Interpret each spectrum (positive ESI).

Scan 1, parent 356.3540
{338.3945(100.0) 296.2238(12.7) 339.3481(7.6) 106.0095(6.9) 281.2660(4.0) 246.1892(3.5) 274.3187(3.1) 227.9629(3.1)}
Ion formula probably C22H46NO2+. Much of the strong signal is not assigned to this ion. Retention time: 33.0 min.

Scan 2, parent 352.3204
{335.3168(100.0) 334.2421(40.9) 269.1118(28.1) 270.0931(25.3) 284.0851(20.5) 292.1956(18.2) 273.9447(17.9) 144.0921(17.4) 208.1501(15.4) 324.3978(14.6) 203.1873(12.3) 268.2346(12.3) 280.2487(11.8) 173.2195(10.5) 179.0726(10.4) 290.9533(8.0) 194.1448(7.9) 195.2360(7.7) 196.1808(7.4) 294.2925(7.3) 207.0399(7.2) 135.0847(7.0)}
Ion formula probably C20H43NNaO2+. Another ion of the same compound would help confirm this. Much of the strong signal is not assigned to this ion. Retention time: 33.0 min.

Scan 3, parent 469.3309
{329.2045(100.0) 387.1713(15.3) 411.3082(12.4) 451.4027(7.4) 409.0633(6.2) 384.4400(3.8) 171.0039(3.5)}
Ion formula probably C28H46NaO4+. This scan alone may not settle the call. Much of the strong signal is not assigned to this ion. Retention time: 33.0 min.

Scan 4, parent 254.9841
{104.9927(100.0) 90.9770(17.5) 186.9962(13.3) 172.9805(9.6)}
Likely salt cluster ion: C5H7O6Na4+. Confidence 0.97. Retention time: 33.0 min.

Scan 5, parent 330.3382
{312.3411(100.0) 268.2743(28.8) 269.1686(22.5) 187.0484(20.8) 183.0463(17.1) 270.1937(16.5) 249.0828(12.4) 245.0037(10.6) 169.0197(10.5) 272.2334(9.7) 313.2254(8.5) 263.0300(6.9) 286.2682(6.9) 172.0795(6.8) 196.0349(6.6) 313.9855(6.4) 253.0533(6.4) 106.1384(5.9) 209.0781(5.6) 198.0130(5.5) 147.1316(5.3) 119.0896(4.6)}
Ion formula probably C20H44NO2+. Much of the strong signal is not assigned to this ion. Retention time: 33.0 min.

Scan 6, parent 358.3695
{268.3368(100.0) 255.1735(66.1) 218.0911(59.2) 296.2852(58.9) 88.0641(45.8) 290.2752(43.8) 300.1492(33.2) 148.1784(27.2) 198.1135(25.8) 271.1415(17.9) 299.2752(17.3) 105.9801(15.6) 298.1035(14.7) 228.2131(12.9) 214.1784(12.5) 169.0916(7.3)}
Ion formula probably C22H48NO2+. Retention time: 33.1 min.

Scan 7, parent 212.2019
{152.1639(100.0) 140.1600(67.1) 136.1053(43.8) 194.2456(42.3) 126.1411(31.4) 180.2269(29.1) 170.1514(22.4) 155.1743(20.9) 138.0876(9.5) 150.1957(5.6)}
Ion formula probably C13H26NO+. Much of the strong signal is not assigned to this ion. Retention time: 33.1 min.

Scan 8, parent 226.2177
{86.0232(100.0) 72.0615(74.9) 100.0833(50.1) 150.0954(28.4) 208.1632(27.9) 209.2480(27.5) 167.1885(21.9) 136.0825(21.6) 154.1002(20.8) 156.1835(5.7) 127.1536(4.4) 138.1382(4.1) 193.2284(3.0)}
Ion formula probably C14H28NO+. This scan alone may not settle the call. Much of the strong signal is not assigned to this ion. Retention time: 33.1 min.

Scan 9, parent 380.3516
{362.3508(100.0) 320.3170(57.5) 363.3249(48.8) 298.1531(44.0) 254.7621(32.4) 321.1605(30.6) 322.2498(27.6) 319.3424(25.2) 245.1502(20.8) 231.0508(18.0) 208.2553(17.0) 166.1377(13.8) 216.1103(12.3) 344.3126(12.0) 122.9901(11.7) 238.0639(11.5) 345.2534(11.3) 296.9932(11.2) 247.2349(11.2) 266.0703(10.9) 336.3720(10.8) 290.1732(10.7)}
Ion formula probably C22H47NNaO2+. Another ion of the same compound would help confirm this. Much of the strong signal is not assigned to this ion. Retention time: 33.1 min.

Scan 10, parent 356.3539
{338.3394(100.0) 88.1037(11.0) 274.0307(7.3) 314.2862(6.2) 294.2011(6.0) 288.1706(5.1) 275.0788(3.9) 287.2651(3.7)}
Ion formula probably C22H46NO2+. Retention time: 33.1 min.

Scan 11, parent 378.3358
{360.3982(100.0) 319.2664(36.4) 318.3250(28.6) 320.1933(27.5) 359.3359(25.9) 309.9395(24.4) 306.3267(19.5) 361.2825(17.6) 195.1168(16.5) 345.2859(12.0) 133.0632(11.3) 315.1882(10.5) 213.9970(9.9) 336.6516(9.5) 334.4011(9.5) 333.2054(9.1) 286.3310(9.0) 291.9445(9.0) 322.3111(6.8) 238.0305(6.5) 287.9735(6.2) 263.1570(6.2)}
Composition C22H45NNaO2+; not identified further. Another ion of the same compound would help confirm this. Much of the strong signal is not assigned to this ion. Retention time: 33.2 min.

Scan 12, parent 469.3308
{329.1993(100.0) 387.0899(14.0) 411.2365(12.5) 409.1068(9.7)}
Ion formula probably C28H46NaO4+. This scan alone may not settle the call. Much of the strong signal is not assigned to this ion. Retention time: 33.2 min.

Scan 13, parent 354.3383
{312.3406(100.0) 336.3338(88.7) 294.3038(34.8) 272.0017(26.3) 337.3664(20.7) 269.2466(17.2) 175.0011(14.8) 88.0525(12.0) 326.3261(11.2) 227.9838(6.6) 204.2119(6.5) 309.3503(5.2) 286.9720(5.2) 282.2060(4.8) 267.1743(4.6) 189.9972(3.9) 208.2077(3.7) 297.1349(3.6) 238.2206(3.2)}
Ion formula probably C22H44NO2+. Much of the strong signal is not assigned to this ion. Retention time: 33.2 min.

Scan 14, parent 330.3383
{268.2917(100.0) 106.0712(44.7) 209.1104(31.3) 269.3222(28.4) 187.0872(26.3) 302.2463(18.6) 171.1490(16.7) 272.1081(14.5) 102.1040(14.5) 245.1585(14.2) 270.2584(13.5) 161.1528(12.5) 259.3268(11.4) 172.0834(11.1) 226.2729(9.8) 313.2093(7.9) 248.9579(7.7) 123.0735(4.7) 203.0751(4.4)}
Composition C20H44NO2+; not identified further. Much of the strong signal is not assigned to this ion. Retention time: 33.2 min.

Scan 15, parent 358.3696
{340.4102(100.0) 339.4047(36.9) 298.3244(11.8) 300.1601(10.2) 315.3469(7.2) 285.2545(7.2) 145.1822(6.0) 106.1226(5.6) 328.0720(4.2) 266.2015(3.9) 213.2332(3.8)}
Ion formula probably C22H48NO2+. Retention time: 33.2 min.

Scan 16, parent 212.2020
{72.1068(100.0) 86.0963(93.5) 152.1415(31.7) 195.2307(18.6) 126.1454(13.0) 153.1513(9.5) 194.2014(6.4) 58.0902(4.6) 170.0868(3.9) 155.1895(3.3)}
Ion formula probably C13H26NO+. This scan alone may not settle the call. Much of the strong signal is not assigned to this ion. Retention time: 33.2 min.

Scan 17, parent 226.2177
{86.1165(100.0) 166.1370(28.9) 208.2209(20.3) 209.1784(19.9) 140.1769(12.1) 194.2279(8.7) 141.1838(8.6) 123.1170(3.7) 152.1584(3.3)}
Ion formula probably C14H28NO+. This scan alone may not settle the call. Much of the strong signal is not assigned to this ion. Retention time: 33.3 min.

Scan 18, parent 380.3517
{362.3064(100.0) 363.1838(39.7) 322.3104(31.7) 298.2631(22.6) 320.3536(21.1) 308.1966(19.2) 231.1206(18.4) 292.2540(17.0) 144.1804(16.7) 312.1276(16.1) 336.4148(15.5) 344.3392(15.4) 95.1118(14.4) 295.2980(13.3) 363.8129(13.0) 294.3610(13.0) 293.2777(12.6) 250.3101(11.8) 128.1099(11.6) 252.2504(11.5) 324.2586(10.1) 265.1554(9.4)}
Composition C22H47NNaO2+; not identified further. Another ion of the same compound would help confirm this. Much of the strong signal is not assigned to this ion. Retention time: 33.3 min.

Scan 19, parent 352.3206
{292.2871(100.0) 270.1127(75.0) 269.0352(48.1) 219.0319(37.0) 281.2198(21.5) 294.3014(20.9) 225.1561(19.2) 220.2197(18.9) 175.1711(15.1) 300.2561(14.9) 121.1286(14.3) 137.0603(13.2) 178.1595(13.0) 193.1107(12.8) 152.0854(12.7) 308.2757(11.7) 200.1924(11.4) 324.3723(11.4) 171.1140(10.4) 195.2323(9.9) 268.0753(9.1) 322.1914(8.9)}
Ion formula probably C20H43NNaO2+. Another ion of the same compound would help confirm this. Much of the strong signal is not assigned to this ion. Retention time: 33.3 min.

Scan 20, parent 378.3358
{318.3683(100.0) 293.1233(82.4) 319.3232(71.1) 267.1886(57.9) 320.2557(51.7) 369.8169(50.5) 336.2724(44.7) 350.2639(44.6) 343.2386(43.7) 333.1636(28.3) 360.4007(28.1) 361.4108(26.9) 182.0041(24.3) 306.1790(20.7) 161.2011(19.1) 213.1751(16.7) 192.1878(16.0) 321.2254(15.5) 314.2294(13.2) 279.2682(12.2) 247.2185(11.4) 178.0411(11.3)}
Composition C22H45NNaO2+; not identified further. Another ion of the same compound would help confirm this. Much of the strong signal is not assigned to this ion. Retention time: 33.3 min.

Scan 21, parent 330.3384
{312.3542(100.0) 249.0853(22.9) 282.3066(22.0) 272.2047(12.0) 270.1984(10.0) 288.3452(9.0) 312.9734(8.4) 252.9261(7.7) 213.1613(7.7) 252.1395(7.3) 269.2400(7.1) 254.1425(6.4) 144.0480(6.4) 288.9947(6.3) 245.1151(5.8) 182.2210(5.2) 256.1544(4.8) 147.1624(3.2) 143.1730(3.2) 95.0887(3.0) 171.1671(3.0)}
Ion formula probably C20H44NO2+. Much of the strong signal is not assigned to this ion. Retention time: 33.4 min.

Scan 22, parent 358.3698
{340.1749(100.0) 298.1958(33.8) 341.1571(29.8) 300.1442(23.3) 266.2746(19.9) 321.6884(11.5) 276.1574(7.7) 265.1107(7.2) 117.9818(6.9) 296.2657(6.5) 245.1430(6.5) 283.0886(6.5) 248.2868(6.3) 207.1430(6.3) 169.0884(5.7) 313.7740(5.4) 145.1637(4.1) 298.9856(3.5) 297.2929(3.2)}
Ion formula probably C22H48NO2+. Much of the strong signal is not assigned to this ion. Retention time: 33.4 min.

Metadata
Organism or sample type: Homo sapiens
Acquired on: LTQ Orbitrap Velos
Study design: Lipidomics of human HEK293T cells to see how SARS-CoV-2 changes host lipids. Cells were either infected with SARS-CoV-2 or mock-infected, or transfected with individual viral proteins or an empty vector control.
Treatment: viral protein N plasmid
Material: cells
Strain: HEK293T
Time: 48 h
Dataset: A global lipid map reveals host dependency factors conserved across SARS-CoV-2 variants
